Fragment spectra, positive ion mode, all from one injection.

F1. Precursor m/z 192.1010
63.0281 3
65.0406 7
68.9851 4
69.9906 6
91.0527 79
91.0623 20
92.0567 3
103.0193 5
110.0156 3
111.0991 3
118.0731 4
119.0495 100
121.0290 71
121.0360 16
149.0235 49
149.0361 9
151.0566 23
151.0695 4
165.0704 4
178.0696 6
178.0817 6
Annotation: Best ion formula, uncertain: C11H14NO2+. (p = 0.69). It comes off at 391 s.
Peak formulas, by exact mass: m/z 121.0290 C7H5O2+; m/z 119.0495 C8H7O+; m/z 91.0527 C7H7+

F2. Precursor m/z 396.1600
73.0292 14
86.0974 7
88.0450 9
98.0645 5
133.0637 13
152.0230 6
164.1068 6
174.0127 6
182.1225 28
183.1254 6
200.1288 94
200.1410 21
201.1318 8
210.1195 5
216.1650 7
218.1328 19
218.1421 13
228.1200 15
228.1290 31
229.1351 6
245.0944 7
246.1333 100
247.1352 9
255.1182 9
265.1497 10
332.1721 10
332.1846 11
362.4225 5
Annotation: Ion C18H26N3O5S+, likely [M+H]+ of C18H25N3O5S; structure open. (p = 0.74). It comes off at 116 s.
Peak formulas, by exact mass: m/z 218.1328 C9H20N3OS+; m/z 200.1288 C10H18NO3+; m/z 164.1068 C10H14NO+; m/z 133.0637 C9H9O+; m/z 86.0974 C5H12N+; m/z 73.0292 C3H5O2+
Possible structures for C18H25N3O5S [M+H]+ (probability): CCCCn1c(CCC(=O)O)nc2cc(S(=O)(=O)N3CCOCC3)ccc21, p=0.45; something else, p=0.55

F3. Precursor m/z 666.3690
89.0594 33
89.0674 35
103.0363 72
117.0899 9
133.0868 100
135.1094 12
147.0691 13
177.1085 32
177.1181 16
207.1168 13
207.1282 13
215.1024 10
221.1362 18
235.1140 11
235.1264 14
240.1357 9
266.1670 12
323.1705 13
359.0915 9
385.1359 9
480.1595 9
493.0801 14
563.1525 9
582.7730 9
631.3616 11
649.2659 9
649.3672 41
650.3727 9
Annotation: Best ion formula, uncertain: C31H56NO14+. The call may need more than this one scan. (p = 0.61). It comes off at 281 s.
Peak formulas, by exact mass: m/z 385.1359 C14H25O12+; m/z 359.0915 C22H15O5+; m/z 323.1705 C14H27O8+; m/z 235.1140 C17H15O+; m/z 221.1362 C10H21O5+; m/z 207.1168 C16H15+; m/z 133.0868 C6H13O3+; m/z 117.0899 C6H13O2+; m/z 89.0594 C4H9O2+

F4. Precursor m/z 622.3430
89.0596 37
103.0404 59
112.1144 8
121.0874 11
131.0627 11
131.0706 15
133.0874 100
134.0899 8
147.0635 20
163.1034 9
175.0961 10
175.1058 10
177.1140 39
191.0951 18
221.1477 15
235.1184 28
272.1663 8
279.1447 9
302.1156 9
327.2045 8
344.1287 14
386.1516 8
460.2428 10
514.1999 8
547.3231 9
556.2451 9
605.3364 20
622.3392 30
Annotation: Best ion formula, uncertain: C29H52NO13+. (p = 0.82). It comes off at 270 s.
Peak formulas, by exact mass: m/z 622.3392 C29H52NO13+ precursor; m/z 460.2428 C18H38NO12+; m/z 302.1156 C20H16NO2+; m/z 279.1447 C12H23O7+; m/z 272.1663 C17H22NO2+; m/z 235.1184 C10H19O6+; m/z 175.0961 C8H15O4+; m/z 133.0874 C6H13O3+; m/z 131.0706 C6H11O3+; m/z 121.0874 C5H13O3+; m/z 103.0404 C4H7O3+; m/z 89.0596 C4H9O2+

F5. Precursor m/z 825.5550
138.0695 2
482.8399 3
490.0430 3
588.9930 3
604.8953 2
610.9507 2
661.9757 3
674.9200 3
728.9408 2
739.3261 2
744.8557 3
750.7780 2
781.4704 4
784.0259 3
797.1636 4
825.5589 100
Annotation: Best ion formula, uncertain: C40H82NaO15+. This ion alone may not settle the call. It comes off at 636 s.

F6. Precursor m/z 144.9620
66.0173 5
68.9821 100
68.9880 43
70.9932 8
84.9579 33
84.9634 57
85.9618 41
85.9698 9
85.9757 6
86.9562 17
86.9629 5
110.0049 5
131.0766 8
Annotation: Likely inorganic or metal-containing ion. (p = 0.80). It comes off at 21 s.

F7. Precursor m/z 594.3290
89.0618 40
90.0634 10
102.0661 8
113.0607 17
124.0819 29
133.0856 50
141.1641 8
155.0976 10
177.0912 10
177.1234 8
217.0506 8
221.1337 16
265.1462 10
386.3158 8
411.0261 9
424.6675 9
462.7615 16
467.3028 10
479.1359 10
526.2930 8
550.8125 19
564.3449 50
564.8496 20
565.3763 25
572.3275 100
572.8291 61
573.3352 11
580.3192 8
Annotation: Best ion formula, uncertain: C24H52NO15+. The call may need more than this one scan. It comes off at 584 s.

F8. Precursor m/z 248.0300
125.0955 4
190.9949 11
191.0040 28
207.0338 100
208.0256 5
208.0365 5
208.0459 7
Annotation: Likely siloxane background ion. (p = 0.95). It comes off at 657 s.

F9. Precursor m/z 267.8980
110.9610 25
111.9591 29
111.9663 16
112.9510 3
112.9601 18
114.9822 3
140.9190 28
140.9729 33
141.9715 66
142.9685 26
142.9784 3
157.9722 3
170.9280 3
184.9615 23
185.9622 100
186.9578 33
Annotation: Likely inorganic or metal-containing ion. (p = 0.80). It comes off at 23 s.

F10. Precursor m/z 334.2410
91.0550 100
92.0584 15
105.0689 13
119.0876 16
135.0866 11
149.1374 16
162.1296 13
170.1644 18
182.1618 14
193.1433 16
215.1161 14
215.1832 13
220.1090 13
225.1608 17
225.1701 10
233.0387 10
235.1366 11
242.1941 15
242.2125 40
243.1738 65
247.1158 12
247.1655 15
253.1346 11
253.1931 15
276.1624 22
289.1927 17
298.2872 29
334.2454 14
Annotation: Best ion formula, uncertain: C20H32NO3+. It comes off at 360 s.

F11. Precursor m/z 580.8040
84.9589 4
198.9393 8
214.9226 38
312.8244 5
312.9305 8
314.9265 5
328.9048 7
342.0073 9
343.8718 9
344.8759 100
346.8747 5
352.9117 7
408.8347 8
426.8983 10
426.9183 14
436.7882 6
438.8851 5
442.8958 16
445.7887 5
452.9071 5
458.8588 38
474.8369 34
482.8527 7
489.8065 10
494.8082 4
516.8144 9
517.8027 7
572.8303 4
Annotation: Likely inorganic or metal-containing ion. (p = 0.65). It comes off at 23 s.

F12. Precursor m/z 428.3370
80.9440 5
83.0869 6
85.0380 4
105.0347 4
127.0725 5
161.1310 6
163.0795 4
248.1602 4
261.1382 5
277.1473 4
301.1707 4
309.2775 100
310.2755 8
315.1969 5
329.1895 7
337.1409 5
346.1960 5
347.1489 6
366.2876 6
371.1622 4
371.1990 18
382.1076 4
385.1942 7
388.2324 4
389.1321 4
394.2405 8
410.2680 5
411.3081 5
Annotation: Best ion formula, uncertain: C24H46NO5+. (p = 0.77). It comes off at 552 s.
Peak formulas, by exact mass: m/z 411.3081 C24H43O5+; m/z 310.2755 C19H36NO2+; m/z 309.2775 C20H37O2+; m/z 161.1310 C12H17+; m/z 83.0869 C6H11+

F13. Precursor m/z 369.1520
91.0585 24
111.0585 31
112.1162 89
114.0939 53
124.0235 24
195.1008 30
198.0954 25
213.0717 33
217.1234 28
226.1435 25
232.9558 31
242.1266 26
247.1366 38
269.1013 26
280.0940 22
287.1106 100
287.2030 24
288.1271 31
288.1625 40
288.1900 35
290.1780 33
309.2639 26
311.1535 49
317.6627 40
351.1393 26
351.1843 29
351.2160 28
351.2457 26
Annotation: Best ion formula, uncertain: C16H26NaO8+. It comes off at 286 s.

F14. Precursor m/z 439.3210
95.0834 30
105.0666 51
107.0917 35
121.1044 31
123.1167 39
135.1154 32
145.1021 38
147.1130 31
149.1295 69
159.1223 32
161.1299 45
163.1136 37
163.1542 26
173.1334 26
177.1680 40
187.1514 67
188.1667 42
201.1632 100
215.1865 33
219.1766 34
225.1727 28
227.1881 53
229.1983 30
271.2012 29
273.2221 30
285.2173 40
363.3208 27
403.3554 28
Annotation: Best ion formula, uncertain: C29H43O3+. Some main peaks are unassigned, so the spectrum may be mixed. It comes off at 458 s.

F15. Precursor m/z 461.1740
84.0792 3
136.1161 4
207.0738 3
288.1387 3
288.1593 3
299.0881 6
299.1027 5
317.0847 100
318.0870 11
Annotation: Best ion formula, uncertain: C26H26ClN4O2+. (p = 0.57). It comes off at 304 s.
Peak formulas, by exact mass: m/z 317.0847 C20H14ClN2+
Possible structures for C26H25ClN4O2 [M+H]+ (probability): O=C(O)CN1CCN(Cc2ccc(-c3cnc4[nH]cc(-c5cccc(Cl)c5)c4c3)cc2)CC1 (in silico), p=0.16; something else, p=0.84

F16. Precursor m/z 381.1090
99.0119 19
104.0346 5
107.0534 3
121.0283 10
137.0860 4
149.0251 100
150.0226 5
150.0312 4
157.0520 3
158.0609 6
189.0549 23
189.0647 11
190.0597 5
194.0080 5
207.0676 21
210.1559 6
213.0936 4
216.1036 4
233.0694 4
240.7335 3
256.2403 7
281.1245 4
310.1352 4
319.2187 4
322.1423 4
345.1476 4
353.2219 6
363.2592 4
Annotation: Best ion formula, uncertain: C20H17N2O6+. A better scan would help confirm this. (p = 0.78). It comes off at 297 s.
Peak formulas, by exact mass: m/z 189.0647 C10H9N2O2+; m/z 189.0549 C11H9O3+; m/z 158.0609 C10H8NO+; m/z 121.0283 C7H5O2+; m/z 104.0346 C3H6NO3+

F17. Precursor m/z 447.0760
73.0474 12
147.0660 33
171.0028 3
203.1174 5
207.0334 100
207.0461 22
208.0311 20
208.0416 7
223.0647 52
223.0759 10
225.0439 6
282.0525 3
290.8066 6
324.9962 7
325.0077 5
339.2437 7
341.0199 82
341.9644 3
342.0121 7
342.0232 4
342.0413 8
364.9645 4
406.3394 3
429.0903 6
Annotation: Likely siloxane background ion. (p = 0.95). It comes off at 725 s.

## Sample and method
Source given for the study: cover crops
Preparation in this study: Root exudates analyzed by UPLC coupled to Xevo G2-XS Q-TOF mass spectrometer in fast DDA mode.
Material: root exudate
Data set: CoverCrop RootExudates LCMS/MS DDA
